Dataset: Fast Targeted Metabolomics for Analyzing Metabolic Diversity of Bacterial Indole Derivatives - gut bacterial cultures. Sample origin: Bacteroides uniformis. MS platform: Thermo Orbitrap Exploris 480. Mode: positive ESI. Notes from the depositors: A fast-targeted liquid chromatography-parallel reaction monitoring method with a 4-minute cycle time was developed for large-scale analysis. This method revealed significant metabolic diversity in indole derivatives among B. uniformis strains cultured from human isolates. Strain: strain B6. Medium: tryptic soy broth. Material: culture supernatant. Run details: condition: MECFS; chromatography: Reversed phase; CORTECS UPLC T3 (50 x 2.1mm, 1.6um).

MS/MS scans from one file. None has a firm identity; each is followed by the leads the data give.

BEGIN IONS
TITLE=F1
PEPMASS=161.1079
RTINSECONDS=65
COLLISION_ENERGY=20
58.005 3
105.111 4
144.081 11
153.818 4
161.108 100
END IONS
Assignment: Ion C10H13N2+, likely [M+H]+ of C10H12N2; structure open. This scan alone may not settle the call. Confidence 0.82.
Assigned peaks: m/z 144.081 C10H10N+ (loss of NH3) | m/z 161.108 C10H13N2+ (precursor)
Candidates for C10H12N2 [M+H]+, with the chance of each: Anatabine, C1=CCC(c2cccnc2)NC1 (0.22) | Tryptamine, NCCc1c[nH]c2ccccc12 (0.09) | NC1c2cnccc2CC12CC2 (0.07) | 4,12-diazatricyclo[7.2.1.02,7]dodeca-2(7),3,5-triene, c1cc2c(cn1)C1CCC(C2)N1 (0.05) | not listed (0.57)

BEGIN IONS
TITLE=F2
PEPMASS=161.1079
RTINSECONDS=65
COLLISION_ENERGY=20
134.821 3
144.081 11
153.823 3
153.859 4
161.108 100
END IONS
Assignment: Ion C10H13N2+, likely [M+H]+ of C10H12N2; structure open. This scan alone may not settle the call. Confidence 0.82.
Assigned peaks: m/z 144.081 C10H10N+ (loss of NH3) | m/z 161.108 C10H13N2+ (precursor)
Candidates for C10H12N2 [M+H]+, with the chance of each: Anatabine, C1=CCC(c2cccnc2)NC1 (0.22) | Tryptamine, NCCc1c[nH]c2ccccc12 (0.09) | NC1c2cnccc2CC12CC2 (0.07) | 4,12-diazatricyclo[7.2.1.02,7]dodeca-2(7),3,5-triene, c1cc2c(cn1)C1CCC(C2)N1 (0.05) | not listed (0.57)

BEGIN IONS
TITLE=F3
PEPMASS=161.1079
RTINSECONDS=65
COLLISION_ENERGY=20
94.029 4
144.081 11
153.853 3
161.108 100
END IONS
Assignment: Ion C10H13N2+, likely [M+H]+ of C10H12N2; structure open. This scan alone may not settle the call. Confidence 0.84.
Assigned peaks: m/z 144.081 C10H10N+ (loss of NH3) | m/z 161.108 C10H13N2+ (precursor)
Candidates for C10H12N2 [M+H]+, with the chance of each: Anatabine, C1=CCC(c2cccnc2)NC1 (0.22) | Tryptamine, NCCc1c[nH]c2ccccc12 (0.09) | NC1c2cnccc2CC12CC2 (0.07) | 4,12-diazatricyclo[7.2.1.02,7]dodeca-2(7),3,5-triene, c1cc2c(cn1)C1CCC(C2)N1 (0.05) | not listed (0.57)

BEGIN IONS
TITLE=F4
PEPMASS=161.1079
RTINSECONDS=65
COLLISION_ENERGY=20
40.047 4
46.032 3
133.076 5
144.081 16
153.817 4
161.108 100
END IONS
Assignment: Losses from the precursor: NH3 to 144.081, C2H4 to 133.076. Low-mass fragments fit 144.081 C10H10N+, 133.076 C8H9N2+. No formula scored well. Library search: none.

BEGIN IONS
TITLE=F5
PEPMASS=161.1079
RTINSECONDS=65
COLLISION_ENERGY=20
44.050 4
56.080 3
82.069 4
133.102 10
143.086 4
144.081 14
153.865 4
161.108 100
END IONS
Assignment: Losses from the precursor: NH3 to 144.081. Low-mass fragments fit 144.081 C10H10N+, 133.102 C10H13+. No formula scored well. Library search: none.

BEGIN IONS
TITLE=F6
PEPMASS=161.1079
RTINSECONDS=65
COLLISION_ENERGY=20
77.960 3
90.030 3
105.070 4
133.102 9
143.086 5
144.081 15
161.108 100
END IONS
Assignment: Losses from the precursor: NH3 to 144.081. Low-mass fragments fit 144.081 C10H10N+, 133.102 C10H13+, 105.070 C8H9+. No formula scored well. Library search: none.

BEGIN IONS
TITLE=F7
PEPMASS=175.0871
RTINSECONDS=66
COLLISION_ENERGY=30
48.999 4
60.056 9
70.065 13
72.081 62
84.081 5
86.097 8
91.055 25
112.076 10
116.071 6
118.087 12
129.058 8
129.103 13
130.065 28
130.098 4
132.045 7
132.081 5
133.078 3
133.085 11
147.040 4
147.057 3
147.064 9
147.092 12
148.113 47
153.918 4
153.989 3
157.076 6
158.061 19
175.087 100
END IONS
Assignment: The ion is C10H11N2O+. This scan alone may not settle the call.

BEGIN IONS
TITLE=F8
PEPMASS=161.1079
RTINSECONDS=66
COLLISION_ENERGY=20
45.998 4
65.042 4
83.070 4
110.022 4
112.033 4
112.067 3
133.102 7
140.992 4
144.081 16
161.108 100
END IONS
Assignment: Losses from the precursor: NH3 to 144.081. Low-mass fragments fit 144.081 C10H10N+, 133.102 C10H13+. No formula scored well. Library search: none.
